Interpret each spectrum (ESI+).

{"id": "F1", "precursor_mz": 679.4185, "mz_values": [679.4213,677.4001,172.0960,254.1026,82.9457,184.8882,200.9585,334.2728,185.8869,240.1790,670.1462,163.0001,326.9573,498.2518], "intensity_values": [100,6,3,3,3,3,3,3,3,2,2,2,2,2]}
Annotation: The ion is C39H60NaO8+. Another ion of the same compound would help confirm this. Observed at 8.3 min.

{"id": "F2", "precursor_mz": 657.4382, "mz_values": [323.1870,267.1237,415.1770,471.2394,324.1883,527.3030,149.0600,163.1122,268.1264,433.1884,219.1749,259.1705,379.2493,107.0471], "intensity_values": [100,97,27,26,24,23,22,22,20,20,15,13,9,8], "label": ["C18H27O5+","C14H19O5+","C23H27O7+","C27H35O7+ (C12H26O lost)","","C31H43O7+ (C8H18O lost)","C9H9O2+","C11H15O+","","C23H29O8+","C15H23O+","C17H23O2+","C22H35O5+",""]}
Annotation: [M+H]+ of C39H60O8; best candidate, uncertain: CC(C)(C)c1cc(CCC(=O)OCC(CO)(CO)COC(=O)CCc2cc(C(C)(C)C)c(O)c(C(C)(C)C)c2)cc(C(C)(C)C)c1O. Likely class: Benzene and substituted derivatives. Estimated probability 0.63. Observed at 8.3 min.
Candidates for C39H60O8 [M+H]+, with the chance of each: CC(C)(C)c1cc(CCC(=O)OCC(CO)(CO)COC(=O)CCc2cc(C(C)(C)C)c(O)c(C(C)(C)C)c2)cc(C(C)(C)C)c1O 0.63; CC(C)(C)c1cc(CCC(=O)OCC(C)(COC(=O)CCc2cc(C(C)(C)C)c(O)c(C(C)(C)C)c2)C(O)O)cc(C(C)(C)C)c1O 0.07; not listed 0.30

{"id": "F3", "precursor_mz": 404.3170, "mz_values": [120.0805,166.0871,229.0453,109.0995,104.0505,189.9198,81.0718,121.0848,185.0532,197.0142,107.0516,159.1203,276.1263,184.8856], "intensity_values": [100,25,11,9,9,9,8,8,8,8,8,8,8,8], "label": ["C8H10N+","C9H12NO2+","","C8H13+","C7H6N+","","C6H9+","","","","","","",""]}
Annotation: Tentatively Phe-C16:0, CCCCCCCCCCCCCCCC(=O)NC(Cc1ccccc1)C(=O)O or a related isomer (C25H41NO3, [M+H]+). Estimated probability 0.60. Observed at 8.5 min.
Candidates for C25H41NO3 [M+H]+, with the chance of each: Phe-C16:0, CCCCCCCCCCCCCCCC(=O)NC(Cc1ccccc1)C(=O)O 0.60; not listed 0.40

{"id": "F4", "precursor_mz": 504.3315, "mz_values": [504.3324,444.3065,392.2128,236.1301,254.1376,163.1101,218.1171,249.1155,448.2630,190.1227,393.2065,390.2156,208.1328,330.1693], "intensity_values": [100,27,19,17,17,15,14,11,11,10,10,9,8,8], "label": ["precursor","C25H43NNaO4+ (C2H4O2 lost)","","C13H18NO3+","","","","","C23H39NNaO6+ (C4H8 lost)","C12H16NO+","","","","C17H25NNaO4+ (C10H22O2 lost)"]}
Annotation: Likely formula C27H47NO6 ([M+Na]+, ion C27H47NNaO6+). This scan alone may not settle the call. Estimated probability 0.76. Observed at 8.5 min.

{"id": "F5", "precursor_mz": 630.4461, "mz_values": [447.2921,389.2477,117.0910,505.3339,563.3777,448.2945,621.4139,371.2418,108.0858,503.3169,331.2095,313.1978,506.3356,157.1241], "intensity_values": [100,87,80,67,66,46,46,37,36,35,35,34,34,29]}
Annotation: Fragments with one fitting formula: 157.1241 C9H17O2+. Tentative formulas, best first: C32H66NNaO7P+ (83% of fragment height). Observed at 8.6 min.

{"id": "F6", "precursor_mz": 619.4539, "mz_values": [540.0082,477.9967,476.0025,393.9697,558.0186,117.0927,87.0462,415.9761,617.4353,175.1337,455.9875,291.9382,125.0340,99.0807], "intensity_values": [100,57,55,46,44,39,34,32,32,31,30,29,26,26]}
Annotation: Fragments with one fitting formula: 117.0927 C6H13O2+. Observed at 8.6 min.

{"id": "F7", "precursor_mz": 632.4157, "mz_values": [632.4152,572.3934,460.2666,573.3953,520.2916,348.1455,630.4062,505.3376,461.2688,576.3843,506.3492,408.1598,390.1529,117.0934], "intensity_values": [100,23,18,12,12,10,9,6,6,6,6,5,5,5], "label": ["precursor","C32H55NNaO6+ (C2H4O2 lost)","C24H39NNaO6+ (C10H20O2 lost)","","C26H43NNaO8+ (C8H16 lost)","C16H23NNaO6+","","","","","","C18H27NNaO8+","C18H25NNaO7+",""]}
Annotation: Tentative composition C34H59NNaO8+. This scan alone may not settle the call. Estimated probability 0.73. Observed at 8.7 min.

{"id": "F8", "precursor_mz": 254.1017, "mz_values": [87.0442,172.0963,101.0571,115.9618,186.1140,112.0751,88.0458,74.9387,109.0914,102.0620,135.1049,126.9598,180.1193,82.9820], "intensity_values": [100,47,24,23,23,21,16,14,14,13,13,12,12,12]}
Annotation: Fragments with one fitting formula: 87.0442 C4H7O2+. Tentative formulas, best first: C12H16NO5+ (39% of fragment height). Observed at 8.7 min.

{"id": "F9", "precursor_mz": 475.3003, "mz_values": [251.0485,307.1110,363.1735,364.1759,308.1130,252.0522,419.2390,253.0551,365.1792,269.0570,147.1155,365.2366,472.3642,331.2564], "intensity_values": [100,96,78,24,15,14,12,7,7,6,6,4,4,4], "label": ["","C16H20O4P+ (C12H24 lost)","C20H28O4P+ (C8H16 lost)","","","","C24H36O4P+ (C4H8 lost)","","","","C11H15+","","",""]}
Annotation: Likely formula C28H43O4P ([M+H]+, ion C28H44O4P+). Estimated probability 0.87. Observed at 8.7 min.
Candidates for C28H43O4P [M+H]+, with the chance of each: bis(2,4-ditert-butylphenyl) hydrogen phosphate, CC(C)(C)c1ccc(OP(=O)(O)Oc2ccc(C(C)(C)C)cc2C(C)(C)C)c(C(C)(C)C)c1 0.30; bis(2,6-ditert-butylphenyl) hydrogen phosphate, CC(C)(C)c1cccc(C(C)(C)C)c1OP(=O)(O)Oc1c(C(C)(C)C)cccc1C(C)(C)C 0.07; CC(C)(C)CC(C)(C)c1ccc(OP(=O)(O)Oc2ccc(C(C)(C)CC(C)(C)C)cc2)cc1 0.04; bis(3,5-ditert-butylphenyl) hydrogen phosphate, CC(C)(C)c1cc(OP(=O)(O)Oc2cc(C(C)(C)C)cc(C(C)(C)C)c2)cc(C(C)(C)C)c1 0.03; not listed 0.56

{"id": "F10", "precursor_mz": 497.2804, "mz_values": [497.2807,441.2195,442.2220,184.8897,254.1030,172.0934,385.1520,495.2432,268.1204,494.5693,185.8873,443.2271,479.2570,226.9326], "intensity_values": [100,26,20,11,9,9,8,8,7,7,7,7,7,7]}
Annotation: Tentative composition C28H43NaO4P+. Another ion of the same compound would help confirm this. Observed at 8.7 min.

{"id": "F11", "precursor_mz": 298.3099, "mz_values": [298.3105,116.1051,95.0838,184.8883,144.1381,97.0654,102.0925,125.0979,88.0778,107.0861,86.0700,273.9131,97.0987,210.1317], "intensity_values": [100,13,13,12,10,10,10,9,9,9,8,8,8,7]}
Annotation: The ion is C19H40NO+. This scan alone may not settle the call. Observed at 9.1 min.

{"id": "F12", "precursor_mz": 394.3463, "mz_values": [394.3459,134.0960,323.2584,324.2579,97.1006,339.3308,379.3114,301.0124,354.2068,111.0426,109.0989,135.1055,315.1878,171.9402], "intensity_values": [100,21,7,3,3,3,3,3,3,2,2,2,2,2], "label": ["precursor","C9H12N+","","","C7H13+","","","","","","","","",""]}
Annotation: Tentatively DODPA, CC(C)(C)CC(C)(C)c1ccc(Nc2ccc(C(C)(C)CC(C)(C)C)cc2)cc1 or a related isomer (C28H43N, [M+H]+). This scan alone may not settle the call. Estimated probability 0.54. Observed at 9.3 min.
Candidates for C28H43N [M+H]+, with the chance of each: DODPA, CC(C)(C)CC(C)(C)c1ccc(Nc2ccc(C(C)(C)CC(C)(C)C)cc2)cc1 0.35; CCC(C)CC(C)(C)c1ccc(Nc2ccc(C(C)(C)CC(C)(C)C)cc2)cc1 0.04; not listed 0.61

{"id": "F13", "precursor_mz": 646.4280, "mz_values": [646.4295,586.4070,280.1536,644.4147,534.3021,262.1415,234.1499,474.2831,159.0904,587.4149,362.1514,223.0997,472.2702,584.3864], "intensity_values": [100,20,20,18,15,15,13,13,8,7,7,7,7,7], "label": ["precursor","C33H57NNaO6+ (C2H4O2 lost)","","","C27H45NNaO8+ (C8H16 lost)","","C14H20NO2+","C25H41NNaO6+ (C10H20O2 lost)","","","","","C25H39NNaO6+ (C10H22O2 lost)","C33H55NNaO6+ (C2H6O2 lost)"]}
Annotation: Tentative composition C35H61NNaO8+. This scan alone may not settle the call. Estimated probability 0.74. Observed at 9.3 min.

{"id": "F14", "precursor_mz": 560.3906, "mz_values": [560.3909,558.3751,448.2675,500.3628,197.0812,449.2689,181.1196,446.2442,179.0768,236.1275,340.1885,515.4348,276.1647,447.2604], "intensity_values": [100,26,21,18,15,12,11,10,10,9,9,8,8,7], "label": ["precursor","","C23H39NNaO6+ (C8H16 lost)","","C10H13O4+","","C9H18NaO2+","","","","","","",""]}
Annotation: Tentative composition C31H55NNaO6+. This scan alone may not settle the call. Estimated probability 0.72. Observed at 9.4 min.

{"id": "F15", "precursor_mz": 659.4585, "mz_values": [659.4575,599.4393,269.1473,353.2073,465.3320,445.2660,488.3145,577.4544,547.3291,600.4444,443.3300,223.1468,578.4581,333.1381], "intensity_values": [100,30,23,23,19,18,15,15,13,12,11,10,10,10], "label": ["precursor","C34H60N2NaO5+ (C2H4O2 lost)","","","","C23H38N2NaO5+","","","","","","","",""]}
Annotation: Likely formula C36H64N2O7 ([M+Na]+, ion C36H64N2NaO7+). This scan alone may not settle the call. Estimated probability 0.82. Observed at 9.5 min.

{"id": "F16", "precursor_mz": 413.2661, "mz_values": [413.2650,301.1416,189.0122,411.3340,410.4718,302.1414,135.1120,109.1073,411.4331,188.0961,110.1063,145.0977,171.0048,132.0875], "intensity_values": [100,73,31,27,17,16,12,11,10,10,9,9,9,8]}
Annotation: The ion is C24H38NaO4+. Observed at 9.5 min.

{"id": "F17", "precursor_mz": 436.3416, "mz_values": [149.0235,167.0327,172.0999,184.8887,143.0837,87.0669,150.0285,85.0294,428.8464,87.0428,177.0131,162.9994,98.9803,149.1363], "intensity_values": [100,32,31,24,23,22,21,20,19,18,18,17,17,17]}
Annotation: Tentative composition C26H46NO4+. Some main peaks are unassigned, so the spectrum may be mixed. Observed at 9.5 min.

{"id": "F18", "precursor_mz": 254.0999, "mz_values": [87.0427,172.0970,101.0597,90.9772,186.1057,88.0472,128.1084,252.1154,79.0561,97.0614,105.0707,151.1478,112.0780,184.1125], "intensity_values": [100,43,33,11,10,10,9,9,8,8,8,8,8,7], "label": ["C4H7O2+ (C6H10NNaO3 lost)","C8H14NO3+ (C2H3NaO2 lost)","C5H9O2+ (C5H8NNaO3 lost)","","","","C7H14NO+ (C3H3NaO4 lost)","","C6H7+ (C4H10NNaO5 lost)","C4H10NaO+ (C6H7NO4 lost)","C8H9+ (C2H8NNaO5 lost)","","",""]}
Annotation: [M+Na]+ of C10H17NO5; best candidate, uncertain: 2-[acetyl(2-acetyloxyethyl)amino]ethyl acetate, CC(=O)OCCN(CCOC(C)=O)C(C)=O. This scan alone may not settle the call. Estimated probability 0.51. Observed at 9.5 min.
Candidates for C10H17NO5 [M+Na]+, with the chance of each: 2-[acetyl(2-acetyloxyethyl)amino]ethyl acetate, CC(=O)OCCN(CCOC(C)=O)C(C)=O 0.51; not listed 0.49

{"id": "F19", "precursor_mz": 391.2837, "mz_values": [149.0229,150.0267,389.3373,389.2556,172.0936,121.0267,137.1287,347.2161,391.2839,82.9417,308.2776,249.0600,389.3034,97.0556], "intensity_values": [100,12,8,8,5,5,5,4,4,4,4,4,4,4], "label": ["C8H5O3+","","","","","C7H5O2+","","","precursor","","","","",""]}
Annotation: Tentatively Dioctyl Phthalate, CCCCCCCCOC(=O)c1ccccc1C(=O)OCCCCCCCC or a related isomer (C24H38O4, [M+H]+). Estimated probability 0.55. Observed at 9.5 min.

{"id": "F20", "precursor_mz": 338.3419, "mz_values": [95.0846,338.3417,111.0807,296.3288,139.1103,107.0837,149.1316,109.0996,97.1003,111.1151,97.0641,303.3029,125.0931,121.1024], "intensity_values": [100,82,71,58,57,56,56,56,53,49,46,46,45,42], "label": ["C7H11+","precursor","C7H11O+","C20H42N+ (C2H2O lost)","C9H15O+ (C13H29N lost)","C8H11+","C11H17+ (C11H27NO lost)","C8H13+","C7H13+","C8H15+","C6H9O+","C22H39+ (H2O + NH3 lost)","","C9H13+"]}
Annotation: Tentative composition C22H44NO+. Estimated probability 0.89. Observed at 9.6 min.

{"id": "F21", "precursor_mz": 354.3722, "mz_values": [354.3725,284.2941,285.2986,158.1554,102.0927,88.0755,109.1011,116.1058,352.3562,144.1368,267.2103,338.3431,180.9275,100.1108], "intensity_values": [100,40,13,7,7,6,5,4,4,3,3,3,3,2], "label": ["precursor","C18H38NO+ (C5H10 lost)","","C9H20NO+ (C14H28 lost)","C5H12NO+","C4H10NO+","C8H13+","C6H14NO+","","C8H18NO+","","C22H44NO+ (CH4 lost)","","C6H14N+"]}
Annotation: Likely formula C23H47NO ([M+H]+, ion C23H48NO+). Estimated probability 0.86. Observed at 9.9 min.
Candidates for C23H47NO [M+H]+, with the chance of each: amylamine-C18:0, CCCCCCCCCCCCCCCCCC(=O)NCCCCC 0.17; N-(3-methylbutyl)octadecanamide, CCCCCCCCCCCCCCCCCC(=O)NCCC(C)C 0.12; not listed 0.71

{"id": "F22", "precursor_mz": 394.3464, "mz_values": [394.3462,134.0961,323.2607,322.2512,158.0787,135.0998,172.0971,83.0521,324.2627,123.1149,388.2185,251.1762,196.1184,279.0756], "intensity_values": [100,15,5,4,2,2,1,1,1,1,1,1,1,1], "label": ["precursor","C9H12N+","","C23H32N+ (C5H12 lost)","","","","","","","","","",""]}
Annotation: [M+H]+ of C28H43N; best candidate, uncertain: DODPA, CC(C)(C)CC(C)(C)c1ccc(Nc2ccc(C(C)(C)CC(C)(C)C)cc2)cc1. Likely class: Benzene and substituted derivatives. Estimated probability 0.52. Observed at 10.0 min.
Candidates for C28H43N [M+H]+, with the chance of each: DODPA, CC(C)(C)CC(C)(C)c1ccc(Nc2ccc(C(C)(C)CC(C)(C)C)cc2)cc1 0.52; CCC(C)CC(C)(C)c1ccc(Nc2ccc(C(C)(C)CC(C)(C)C)cc2)cc1 0.07; not listed 0.41

{"id": "F23", "precursor_mz": 254.1000, "mz_values": [87.0436,172.0967,173.0991,112.0751,194.0758,113.0775,101.0599,144.1436,88.0478,186.1083,139.0582,120.0786,100.0729,126.0892], "intensity_values": [100,71,29,21,18,16,16,16,14,14,14,13,12,12], "label": ["C4H7O2+ (C6H10NNaO3 lost)","C8H14NO3+ (C2H3NaO2 lost)","","","","","C5H9O2+ (C5H8NNaO3 lost)","","","","","C6H11NNa+ (C4H6O5 lost)","","C5H13NNaO+ (C5H4O4 lost)"]}
Annotation: Tentative composition C10H17NNaO5+. This scan alone may not settle the call. Estimated probability 0.70. Observed at 10.1 min.
Candidates for C10H17NO5 [M+Na]+, with the chance of each: 2-[acetyl(2-acetyloxyethyl)amino]ethyl acetate, CC(=O)OCCN(CCOC(C)=O)C(C)=O 0.32; not listed 0.68

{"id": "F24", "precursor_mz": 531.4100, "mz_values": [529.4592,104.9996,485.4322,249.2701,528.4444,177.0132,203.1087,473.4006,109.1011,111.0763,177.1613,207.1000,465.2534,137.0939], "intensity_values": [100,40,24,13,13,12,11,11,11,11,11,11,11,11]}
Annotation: Tentative composition C30H59O5S+. This scan alone may not settle the call. Some main peaks are unassigned, so the spectrum may be mixed. Observed at 10.4 min.

{"id": "F25", "precursor_mz": 254.0997, "mz_values": [172.0959,87.0434,101.0586,186.1118,112.0752,173.1010,88.0453,143.0003,99.9695,187.1157,158.0802,173.1308,118.9803,64.0794], "intensity_values": [100,77,23,14,12,10,9,7,7,7,6,6,6,6], "label": ["","C4H7O2+ (C6H10NNaO3 lost)","C5H9O2+ (C5H8NNaO3 lost)","","","","","","","","","","",""]}
Annotation: [M+Na]+ of C10H17NO5; best candidate, uncertain: 2-[acetyl(2-acetyloxyethyl)amino]ethyl acetate, CC(=O)OCCN(CCOC(C)=O)C(C)=O. Estimated probability 0.59. Observed at 10.6 min.
Candidates for C10H17NO5 [M+Na]+, with the chance of each: 2-[acetyl(2-acetyloxyethyl)amino]ethyl acetate, CC(=O)OCCN(CCOC(C)=O)C(C)=O 0.59; not listed 0.41

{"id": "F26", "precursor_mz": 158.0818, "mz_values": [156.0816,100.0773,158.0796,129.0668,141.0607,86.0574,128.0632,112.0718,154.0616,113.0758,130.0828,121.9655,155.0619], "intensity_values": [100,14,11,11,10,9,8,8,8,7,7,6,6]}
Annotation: Tentative composition C7H12NO3+. This scan alone may not settle the call. Some main peaks are unassigned, so the spectrum may be mixed. Observed at 10.8 min.

{"id": "F27", "precursor_mz": 254.1010, "mz_values": [87.0437,172.0963,173.1006,101.0609,186.1147,86.0585,172.1280,88.0482,126.9773,193.1381,114.9542,146.0694,252.1320,211.0873], "intensity_values": [100,47,29,20,17,13,13,12,10,10,10,10,10,9], "label": ["C4H7O2+ (C6H10NNaO3 lost)","","","C5H9O2+ (C5H8NNaO3 lost)","C9H16NO3+ (CHNaO2 lost)","C4H8NO+ (C6H9NaO4 lost)","","","","","","","",""]}
Annotation: [M+Na]+ of C10H17NO5; best candidate, uncertain: 2-[acetyl(2-acetyloxyethyl)amino]ethyl acetate, CC(=O)OCCN(CCOC(C)=O)C(C)=O. This scan alone may not settle the call. Estimated probability 0.59. Observed at 11.2 min.
Candidates for C10H17NO5 [M+Na]+, with the chance of each: 2-[acetyl(2-acetyloxyethyl)amino]ethyl acetate, CC(=O)OCCN(CCOC(C)=O)C(C)=O 0.59; not listed 0.41

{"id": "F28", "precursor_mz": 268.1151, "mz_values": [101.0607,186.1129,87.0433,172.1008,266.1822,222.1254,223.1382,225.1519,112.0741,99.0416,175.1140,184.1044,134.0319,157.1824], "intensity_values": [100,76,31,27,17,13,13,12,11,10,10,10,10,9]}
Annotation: Fragments with one fitting formula: 87.0433 C4H7O2+. Tentative formulas, best first: C13H18NO5+ (53% of fragment height). Observed at 11.3 min.

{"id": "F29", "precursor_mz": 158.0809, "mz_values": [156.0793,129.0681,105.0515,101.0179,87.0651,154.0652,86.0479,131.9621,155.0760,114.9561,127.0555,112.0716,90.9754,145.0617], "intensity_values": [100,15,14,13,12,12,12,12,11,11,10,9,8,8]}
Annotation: The ion is C7H12NO3+. This scan alone may not settle the call. Some main peaks are unassigned, so the spectrum may be mixed. Observed at 11.3 min.

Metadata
Source given for the study: environmental samples
Instrument: maXis
Study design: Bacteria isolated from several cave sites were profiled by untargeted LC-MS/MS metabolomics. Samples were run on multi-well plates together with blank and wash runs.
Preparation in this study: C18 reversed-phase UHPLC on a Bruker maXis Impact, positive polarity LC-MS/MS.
Material: bacterial isolate
Setting: cave
Data set: Cave Bacteria Metabolic Profiling
MassIVE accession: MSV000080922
